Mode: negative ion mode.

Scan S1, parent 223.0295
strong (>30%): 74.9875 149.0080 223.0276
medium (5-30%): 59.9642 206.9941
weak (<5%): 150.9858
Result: Tentative formulas, best first: C8H7N4O2S-, score 0.89. Top candidate: [M-H]- of C8H8N4O2S. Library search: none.

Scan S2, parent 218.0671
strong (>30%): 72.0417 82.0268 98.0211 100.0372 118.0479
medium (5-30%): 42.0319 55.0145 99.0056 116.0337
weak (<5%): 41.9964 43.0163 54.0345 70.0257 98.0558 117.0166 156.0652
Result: C8H12NO6-; most likely C8H13NO6 as [M-H]-. No structure assigned.

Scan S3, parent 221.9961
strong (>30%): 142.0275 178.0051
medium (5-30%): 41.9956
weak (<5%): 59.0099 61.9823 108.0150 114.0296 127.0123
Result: Precursor loses CO2 to 178.0051. Tentative formulas, best first: C10H5ClNO3-, score 0.70. Top candidate: [M-H]- of C10H6ClNO3. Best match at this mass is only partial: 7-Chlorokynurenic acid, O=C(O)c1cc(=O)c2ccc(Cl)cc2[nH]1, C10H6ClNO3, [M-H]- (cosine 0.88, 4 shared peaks).

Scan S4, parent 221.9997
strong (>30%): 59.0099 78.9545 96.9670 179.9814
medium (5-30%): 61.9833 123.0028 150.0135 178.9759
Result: C6H9NO4PS-; most likely C6H10NO4PS as [M-H]-. No structure assigned. Some main peaks are unassigned, so the spectrum may be mixed.

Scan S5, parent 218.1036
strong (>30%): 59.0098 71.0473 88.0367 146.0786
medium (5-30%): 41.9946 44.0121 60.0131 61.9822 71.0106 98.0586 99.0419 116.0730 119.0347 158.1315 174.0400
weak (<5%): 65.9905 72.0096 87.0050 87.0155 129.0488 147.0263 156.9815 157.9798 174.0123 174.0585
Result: Fragments: 174.0400 C6H8NO5-, 119.0347 C4H7O4-, 98.0586 C5H8NO-. Likely pantothenic acid, CC(C)(CO)C(O)C(=O)NCCC(=O)O (C9H17NO5, [M-H]-). Some main peaks are unassigned, so the spectrum may be mixed.

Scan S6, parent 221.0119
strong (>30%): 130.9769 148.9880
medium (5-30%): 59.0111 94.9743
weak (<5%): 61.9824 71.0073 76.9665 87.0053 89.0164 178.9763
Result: Likely metal adduct ion.

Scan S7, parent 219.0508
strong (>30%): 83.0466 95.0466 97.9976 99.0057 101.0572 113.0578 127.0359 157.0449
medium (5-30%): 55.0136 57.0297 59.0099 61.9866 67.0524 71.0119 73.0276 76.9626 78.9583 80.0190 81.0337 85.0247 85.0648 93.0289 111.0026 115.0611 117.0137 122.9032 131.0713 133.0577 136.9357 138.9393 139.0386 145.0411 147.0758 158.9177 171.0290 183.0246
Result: Peaks explained: 139.0386 C7H7O3-, 71.0119 C3H3O2-. Ion formula C8H11O7-; adduct and structure open. Some main peaks are unassigned, so the spectrum may be mixed.

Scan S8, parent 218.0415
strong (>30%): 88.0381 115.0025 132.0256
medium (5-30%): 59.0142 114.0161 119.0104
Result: Fragments with one fitting formula: 115.0025 C4H3O4-, 88.0381 C3H6NO2-, 59.0142 C2H3O2-. No confident formula. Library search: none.

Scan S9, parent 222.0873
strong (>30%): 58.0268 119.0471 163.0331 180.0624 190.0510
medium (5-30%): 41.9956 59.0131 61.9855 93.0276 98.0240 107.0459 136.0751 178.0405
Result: Fragments with one fitting formula: 98.0240 C4H4NO2-, 59.0131 C2H3O2-. No confident formula. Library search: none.

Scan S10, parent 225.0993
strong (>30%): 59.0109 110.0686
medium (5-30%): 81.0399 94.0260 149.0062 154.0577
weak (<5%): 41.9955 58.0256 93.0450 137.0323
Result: C9H13N4O3-; most likely C9H14N4O3 as [M-H]-. No structure assigned.
Candidates for C9H14N4O3 [M-H]-, with the chance of each: 0.23 Carnosine, NCCC(=O)NC(Cc1cnc[nH]1)C(=O)O; 0.06 Alanylhistidine, CC(N)C(=O)NC(Cc1cnc[nH]1)C(=O)O; 0.05 NCCC(=O)OC(=O)C(N)Cc1cnc[nH]1; 0.66 other

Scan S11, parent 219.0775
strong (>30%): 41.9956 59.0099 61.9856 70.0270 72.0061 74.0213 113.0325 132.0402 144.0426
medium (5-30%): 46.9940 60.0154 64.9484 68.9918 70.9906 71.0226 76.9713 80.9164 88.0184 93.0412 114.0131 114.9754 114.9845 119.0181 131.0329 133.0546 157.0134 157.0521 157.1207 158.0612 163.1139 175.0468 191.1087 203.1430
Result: Precursor loses C2H5NO2 to 144.0426. Best ion formula, uncertain: C11H11N2O3-.

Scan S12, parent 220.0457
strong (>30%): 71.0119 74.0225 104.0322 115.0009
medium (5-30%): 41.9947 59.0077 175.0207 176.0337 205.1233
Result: Precursor loses CH3NO to 175.0207. Best ion formula, uncertain: C7H10NO7-.

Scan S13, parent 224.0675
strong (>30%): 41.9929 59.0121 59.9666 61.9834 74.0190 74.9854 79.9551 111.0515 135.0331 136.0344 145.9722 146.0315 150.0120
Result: Best ion formula, uncertain: C9H10N3O4-. Some main peaks are unassigned, so the spectrum may be mixed.

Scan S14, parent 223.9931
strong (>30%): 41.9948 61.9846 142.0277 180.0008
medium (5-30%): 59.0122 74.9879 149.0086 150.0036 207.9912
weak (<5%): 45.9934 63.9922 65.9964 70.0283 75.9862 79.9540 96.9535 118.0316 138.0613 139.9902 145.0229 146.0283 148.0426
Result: Precursor loses CO2 to 180.0008. Fragments with one fitting formula: 59.0122 C2H3O2-. No confident formula. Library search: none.

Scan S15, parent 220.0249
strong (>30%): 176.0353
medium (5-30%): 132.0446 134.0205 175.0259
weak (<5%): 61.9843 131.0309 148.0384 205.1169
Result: C10H6NO5-; most likely C10H7NO5 as [M-H]-. No structure assigned.

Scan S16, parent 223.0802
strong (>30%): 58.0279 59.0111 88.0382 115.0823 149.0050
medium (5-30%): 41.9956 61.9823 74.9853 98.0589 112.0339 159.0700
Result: Fragments with one fitting formula: 88.0382 C3H6NO2-, 58.0279 C2H4NO-. No confident formula. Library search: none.
